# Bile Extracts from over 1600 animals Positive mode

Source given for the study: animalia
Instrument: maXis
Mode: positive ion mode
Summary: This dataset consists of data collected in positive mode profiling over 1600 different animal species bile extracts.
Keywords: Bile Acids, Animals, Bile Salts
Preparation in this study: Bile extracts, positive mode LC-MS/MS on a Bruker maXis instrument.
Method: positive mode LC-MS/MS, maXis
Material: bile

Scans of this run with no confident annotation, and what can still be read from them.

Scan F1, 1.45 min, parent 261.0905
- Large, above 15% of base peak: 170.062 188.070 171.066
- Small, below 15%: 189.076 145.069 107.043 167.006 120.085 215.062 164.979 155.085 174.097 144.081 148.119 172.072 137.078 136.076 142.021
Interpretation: By mass alone: 155.085 C12H11+, 144.081 C10H10N+.

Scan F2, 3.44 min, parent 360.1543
- Large, above 15% of base peak: 170.060 [C11H8NO+ (C7H14N2O4 lost)] 215.083 [C12H11N2O2+ (C6H11NO3 lost)] 171.061
- Small, below 15%: 154.131 170.034 244.056 203.112 172.112 [C12H14N+ (C6H8N2O5 lost)] 219.114 [C12H15N2O2+ (C6H7NO3 lost)] 137.044 [C4H9O5+] 130.070 167.091 [C6H15O5+ (C12H7N3 lost)] 169.080 121.082 241.127 348.100 120.088 300.229
Interpretation: Tentative composition C18H22N3O5+. Another ion of the same compound would help confirm this.

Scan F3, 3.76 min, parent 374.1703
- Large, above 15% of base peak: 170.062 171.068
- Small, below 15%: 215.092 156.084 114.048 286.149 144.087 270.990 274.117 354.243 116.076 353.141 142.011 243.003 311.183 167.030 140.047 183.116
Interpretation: Tentative composition C19H24N3O5+. Another ion of the same compound would help confirm this. Much of the strong signal is not assigned to this ion.

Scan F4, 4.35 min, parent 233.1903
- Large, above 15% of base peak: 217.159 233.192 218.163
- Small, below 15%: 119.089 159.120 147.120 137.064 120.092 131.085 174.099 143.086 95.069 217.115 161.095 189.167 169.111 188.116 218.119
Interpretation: By mass alone: 131.085 C10H11+. Formula candidates: C16H25O+ 0.36.

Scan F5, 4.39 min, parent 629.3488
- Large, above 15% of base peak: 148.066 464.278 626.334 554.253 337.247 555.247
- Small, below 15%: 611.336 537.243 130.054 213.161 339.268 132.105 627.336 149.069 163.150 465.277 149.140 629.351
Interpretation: Losses from the precursor: H2O to 611.336. By mass alone: 149.140 C5H17N4O+.

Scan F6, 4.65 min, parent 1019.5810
- Large, above 15% of base peak: 464.281 522.283 482.292 465.290 [C23H45O7S+] 500.302
- Small, below 15%: 523.285 466.277 483.295 1001.547 999.604 965.506 1000.611 480.278 462.260 501.311 498.288 524.284 504.273
Interpretation: Tentative composition C52H91O15S2+. Another ion of the same compound would help confirm this.

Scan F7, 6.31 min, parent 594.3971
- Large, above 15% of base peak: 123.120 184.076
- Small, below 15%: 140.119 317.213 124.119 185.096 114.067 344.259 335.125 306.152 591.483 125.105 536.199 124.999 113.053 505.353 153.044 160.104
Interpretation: Tentative composition C33H56NO8+. Much of the strong signal is not assigned to this ion.

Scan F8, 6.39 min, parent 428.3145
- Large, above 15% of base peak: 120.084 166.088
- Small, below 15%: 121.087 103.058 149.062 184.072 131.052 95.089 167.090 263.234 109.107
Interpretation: The ion is C27H42NO3+. A better scan would help confirm this. Much of the strong signal is not assigned to this ion.

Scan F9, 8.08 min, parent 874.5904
- Large, above 15% of base peak: 464.281 465.285
- Small, below 15%: 339.267 [C24H35O+] 466.285 357.273 184.074 [C12H10NO+] 201.162 175.150 [C10H23S+] 340.269 215.187 208.070 126.021 288.126 838.537 603.539 321.257
Interpretation: [M+H]+ of C50H83NO9S; a weak lead is CC(CCC(=O)OC1CCC2(C)C(C1)CC(O)C1C2CCC2(C)C(C(C)CCC(=O)NCCS(=O)(=O)O)CCC12)C1CCC2C3C(O)CC4CC(O)CCC4(C)C3CCC12C or something close to it. Class: Steroids and steroid derivatives.
Structure candidates for C50H83NO9S [M+H]+, most likely first: CC(CCC(=O)OC1CCC2(C)C(CCC3C2CC(O)C2(C)C(C(C)CCC(=O)NCCS(=O)(=O)O)CCC32)C1)C1CCC2C3C(O)CC4CC(O)CCC4(C)C3CCC12C (0.21); CC(CCC(=O)OC1CCC2(C)C(C1)CC(O)C1C2CCC2(C)C(C(C)CCC(=O)NCCS(=O)(=O)O)CCC12)C1CCC2C3C(O)CC4CC(O)CCC4(C)C3CCC12C (0.15); CC(CCC(=O)OC1CCC2(C)C(CCC3C2CC(O)C2(C)C(C(C)CCC(=O)NCCS(=O)(=O)O)CCC32)C1)C1CCC2C3CCC4CC(O)CCC4(C)C3CC(O)C12C (in silico) (0.04); CC(CCC(=O)OC1CC2CC(O)CCC2(C)C2CCC3(C)C(C(C)CCC(=O)NCCS(=O)(=O)O)CCC3C12)C1CCC2C3C(O)CC4CC(O)CCC4(C)C3CCC12C (0.03); something else (0.57)

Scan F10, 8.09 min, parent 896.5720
- Large, above 15% of base peak: 486.265 504.275 487.276 896.568 [C50H83NNaO9S+ precursor] 148.002 860.547 878.567
- Small, below 15%: 861.534 861.563 505.269 878.525 879.554 862.558 842.551 486.187 184.064 [C5H14NO4S+] 753.507 397.253
Interpretation: [M+Na]+ of C50H83NO9S; a weak lead is CC(CCC(=O)OC1CCC2(C)C(C1)CC(O)C1C2CCC2(C)C(C(C)CCC(=O)NCCS(=O)(=O)O)CCC12)C1CCC2C3C(O)CC4CC(O)CCC4(C)C3CCC12C or something close to it. Class: Steroids and steroid derivatives. Another ion of the same compound would help confirm this.

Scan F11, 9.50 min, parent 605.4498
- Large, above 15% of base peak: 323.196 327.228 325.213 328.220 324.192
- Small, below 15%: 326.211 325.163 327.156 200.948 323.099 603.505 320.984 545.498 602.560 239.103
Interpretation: Formula candidates: C35H61N2O6+ 0.20.
